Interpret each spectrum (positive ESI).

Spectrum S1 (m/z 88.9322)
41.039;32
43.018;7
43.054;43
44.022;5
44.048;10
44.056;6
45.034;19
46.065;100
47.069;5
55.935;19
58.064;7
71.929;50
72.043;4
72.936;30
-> Probably not a sample metabolite as such: iron adduct ion, FeHO2+.

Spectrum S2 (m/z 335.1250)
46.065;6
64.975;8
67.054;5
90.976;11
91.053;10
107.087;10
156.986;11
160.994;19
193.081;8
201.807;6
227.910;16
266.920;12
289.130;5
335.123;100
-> Low-mass fragments fit 91.053 C7H7+, 67.054 C5H7+, 46.065 C2H8N+. Possible markers: 91.053 (benzyl or tropylium).

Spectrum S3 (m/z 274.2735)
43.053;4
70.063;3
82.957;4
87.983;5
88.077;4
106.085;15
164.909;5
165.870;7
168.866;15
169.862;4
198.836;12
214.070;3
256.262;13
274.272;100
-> Ion formula probably C16H36NO2+.

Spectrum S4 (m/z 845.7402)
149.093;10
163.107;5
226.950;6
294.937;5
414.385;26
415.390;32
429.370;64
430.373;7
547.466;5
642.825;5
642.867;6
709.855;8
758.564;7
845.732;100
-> Low-mass fragments fit 163.107 C6H15N2O3+.

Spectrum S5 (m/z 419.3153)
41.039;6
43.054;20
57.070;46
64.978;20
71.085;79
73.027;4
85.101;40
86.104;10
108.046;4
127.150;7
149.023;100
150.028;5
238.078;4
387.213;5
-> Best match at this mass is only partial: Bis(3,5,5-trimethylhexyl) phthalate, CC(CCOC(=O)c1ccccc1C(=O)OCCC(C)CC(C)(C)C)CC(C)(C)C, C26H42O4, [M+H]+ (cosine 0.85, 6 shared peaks). Ranked ion formulas (unconfirmed): C26H43O4+, score 0.85. Top candidate: [M+H]+ of C26H42O4. Under C26H43O4+: fragment formulas: 149.023 C8H5O3+, 85.101 C6H13+, 73.027 C3H5O2+, 71.085 C5H11+, 57.070 C4H9+, 43.054 C3H7+, 41.039 C3H5+.

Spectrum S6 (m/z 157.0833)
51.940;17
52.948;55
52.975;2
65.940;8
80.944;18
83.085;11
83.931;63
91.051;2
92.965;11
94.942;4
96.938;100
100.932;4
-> Reads as inorganic or metal-containing ion.

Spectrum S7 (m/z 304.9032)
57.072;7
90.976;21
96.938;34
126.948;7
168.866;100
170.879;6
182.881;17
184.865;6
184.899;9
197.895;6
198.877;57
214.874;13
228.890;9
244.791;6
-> Reads as inorganic or metal-containing ion.

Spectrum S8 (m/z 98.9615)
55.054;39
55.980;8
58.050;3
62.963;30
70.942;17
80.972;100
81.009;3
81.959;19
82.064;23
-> Reads as inorganic or metal-containing ion.

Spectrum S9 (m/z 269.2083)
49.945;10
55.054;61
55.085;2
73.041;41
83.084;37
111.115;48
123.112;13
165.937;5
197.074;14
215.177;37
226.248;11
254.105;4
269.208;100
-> Neutral losses: 3 H2O to 215.177. Low-mass fragments fit 55.054 C4H7+.

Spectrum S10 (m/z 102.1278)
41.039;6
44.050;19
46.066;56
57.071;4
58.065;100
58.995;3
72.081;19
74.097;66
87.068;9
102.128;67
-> [M+H]+ of C6H15N, probably Triethylamine, CCN(CC)CC. Likely class: Organonitrogen compounds.
Structure candidates for C6H15N [M+H]+, most likely first: Triethylamine, CCN(CC)CC 0.80; not listed 0.20
Peak assignments: 102.128: precursor; 74.097: C4H12N+ loss of C2H4; 72.081: C4H10N+ loss of C2H6; 58.065: C3H8N+ loss of C3H8; 57.071: C4H9+ loss of C2H7N; 46.066: C2H8N+ loss of C4H8; 44.050: C2H6N+ loss of C4H10; 41.039: C3H5+ loss of C3H11N

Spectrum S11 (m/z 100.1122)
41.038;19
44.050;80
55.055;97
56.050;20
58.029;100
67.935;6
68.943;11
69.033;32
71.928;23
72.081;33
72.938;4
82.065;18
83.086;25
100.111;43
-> C6H14N+; most likely C6H13N as [M+H]+. No structure assigned.
Structure candidates for C6H13N [M+H]+, most likely first: CC1CCCCN1 0.13; Cyclohexylamine, NC1CCCCC1 0.06; 2,5-dimethylpyrrolidine, CC1CCC(C)N1 0.03; not listed 0.78
Peak assignments: 100.111: precursor; 83.086: C6H11+ loss of NH3; 72.081: C4H10N+ loss of C2H4; 56.050: C3H6N+ loss of C3H8; 55.055: C4H7+ loss of C2H7N; 44.050: C2H6N+ loss of C4H8; 41.038: C3H5+ loss of C3H9N

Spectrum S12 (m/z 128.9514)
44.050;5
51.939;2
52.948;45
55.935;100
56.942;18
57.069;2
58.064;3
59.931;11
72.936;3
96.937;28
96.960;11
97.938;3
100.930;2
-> Reads as inorganic or metal-containing ion.

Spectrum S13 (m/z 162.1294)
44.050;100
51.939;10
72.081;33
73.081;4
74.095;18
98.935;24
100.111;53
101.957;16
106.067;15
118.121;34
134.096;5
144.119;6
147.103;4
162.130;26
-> Neutral losses: C4H8 to 106.067. Low-mass fragments fit 100.111 C6H14N+, 72.081 C4H10N+, 44.050 C2H6N+.

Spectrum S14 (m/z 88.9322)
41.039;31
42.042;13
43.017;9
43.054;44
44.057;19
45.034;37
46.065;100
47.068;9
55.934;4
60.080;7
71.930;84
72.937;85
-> Probably not a sample metabolite as such: iron adduct ion, FeHO2+.

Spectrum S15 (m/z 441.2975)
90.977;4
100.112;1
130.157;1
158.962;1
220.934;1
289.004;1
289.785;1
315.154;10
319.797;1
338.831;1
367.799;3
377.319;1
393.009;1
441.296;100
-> Ion formula probably C26H42NaO4+. The call may need more than this one scan.

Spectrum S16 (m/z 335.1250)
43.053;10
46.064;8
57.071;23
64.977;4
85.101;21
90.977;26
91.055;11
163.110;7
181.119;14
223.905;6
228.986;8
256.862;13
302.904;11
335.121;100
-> Low-mass fragments fit 91.055 C7H7+, 85.101 C6H13+, 43.053 C3H7+. Possible markers: 91.055 (benzyl or tropylium).

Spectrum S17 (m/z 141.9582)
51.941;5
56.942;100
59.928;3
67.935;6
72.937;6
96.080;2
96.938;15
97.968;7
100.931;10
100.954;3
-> Reads as inorganic or metal-containing ion.

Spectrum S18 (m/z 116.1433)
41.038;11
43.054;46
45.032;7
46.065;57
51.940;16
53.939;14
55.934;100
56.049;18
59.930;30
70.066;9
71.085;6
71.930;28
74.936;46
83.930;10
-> C7H18N+; most likely C7H17N as [M+H]+. No structure assigned. Much of the strong signal is not assigned to this ion.

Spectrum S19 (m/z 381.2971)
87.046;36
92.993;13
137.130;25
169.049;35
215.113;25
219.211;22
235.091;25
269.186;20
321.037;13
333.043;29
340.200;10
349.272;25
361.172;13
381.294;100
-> Low-mass fragments fit 169.049 C8H9O4+.

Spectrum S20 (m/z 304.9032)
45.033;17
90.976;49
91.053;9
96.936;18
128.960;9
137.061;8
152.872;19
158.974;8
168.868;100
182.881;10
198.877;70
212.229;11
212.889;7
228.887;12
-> Reads as inorganic or metal-containing ion.

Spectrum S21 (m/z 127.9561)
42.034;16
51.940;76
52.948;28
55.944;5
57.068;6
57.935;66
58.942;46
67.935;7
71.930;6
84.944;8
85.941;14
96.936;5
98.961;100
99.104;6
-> Reads as inorganic or metal-containing ion.

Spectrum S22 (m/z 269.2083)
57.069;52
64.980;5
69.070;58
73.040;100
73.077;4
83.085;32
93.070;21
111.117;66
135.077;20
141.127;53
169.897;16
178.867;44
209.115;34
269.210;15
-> Ion formula probably C14H30NaO3+.
Structure candidates for C14H30O3 [M+Na]+, most likely first: Hydroxycitronellal diethyl acetal, CCOC(CC(C)CCCC(C)(C)O)OCC 0.38; not listed 0.62
Peak assignments: 269.210: precursor; 141.127: C9H17O+ loss of C5H13NaO2; 111.117: C8H15+ loss of C6H15NaO3; 93.070: C7H9+ loss of C7H21NaO3; 83.085: C6H11+ loss of C8H19NaO3; 69.070: C5H9+; 57.069: C4H9+

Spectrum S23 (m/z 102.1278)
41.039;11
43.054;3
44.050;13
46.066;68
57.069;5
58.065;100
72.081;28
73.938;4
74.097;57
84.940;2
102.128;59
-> [M+H]+ of C6H15N, probably Triethylamine, CCN(CC)CC.
Structure candidates for C6H15N [M+H]+, most likely first: Triethylamine, CCN(CC)CC 0.80; not listed 0.20
Peak assignments: 102.128: precursor; 74.097: C4H12N+ loss of C2H4; 72.081: C4H10N+ loss of C2H6; 58.065: C3H8N+ loss of C3H8; 57.069: C4H9+ loss of C2H7N; 46.066: C2H8N+ loss of C4H8; 44.050: C2H6N+ loss of C4H10; 41.039: C3H5+ loss of C3H11N

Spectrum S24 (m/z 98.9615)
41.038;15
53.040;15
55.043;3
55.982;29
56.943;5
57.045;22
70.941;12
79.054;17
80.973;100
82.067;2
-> No confident match or formula.

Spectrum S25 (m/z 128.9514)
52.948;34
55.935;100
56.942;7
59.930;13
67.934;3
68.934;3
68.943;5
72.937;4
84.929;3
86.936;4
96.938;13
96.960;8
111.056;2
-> Reads as inorganic or metal-containing ion.

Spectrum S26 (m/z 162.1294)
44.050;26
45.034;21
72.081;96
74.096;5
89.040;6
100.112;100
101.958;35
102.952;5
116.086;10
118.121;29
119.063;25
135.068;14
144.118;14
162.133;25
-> Neutral losses: H2O to 144.118. Low-mass fragments fit 100.112 C6H14N+, 74.096 C4H12N+, 72.081 C4H10N+, 44.050 C2H6N+.

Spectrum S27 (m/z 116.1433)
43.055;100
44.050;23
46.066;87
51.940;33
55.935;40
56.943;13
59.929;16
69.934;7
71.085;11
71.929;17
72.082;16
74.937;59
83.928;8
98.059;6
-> C7H18N+; most likely C7H17N as [M+H]+. No structure assigned.

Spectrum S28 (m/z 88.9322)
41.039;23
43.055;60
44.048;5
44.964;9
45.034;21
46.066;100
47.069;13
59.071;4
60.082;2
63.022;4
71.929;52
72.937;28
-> Probably not a sample metabolite as such: iron adduct ion, FeHO2+.

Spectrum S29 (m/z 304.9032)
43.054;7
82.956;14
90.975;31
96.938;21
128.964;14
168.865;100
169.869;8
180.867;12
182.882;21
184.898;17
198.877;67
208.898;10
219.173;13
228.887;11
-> Reads as inorganic or metal-containing ion.

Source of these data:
Species: Homo sapiens
MS platform: 6545 Q-TOF LC/MS
Study: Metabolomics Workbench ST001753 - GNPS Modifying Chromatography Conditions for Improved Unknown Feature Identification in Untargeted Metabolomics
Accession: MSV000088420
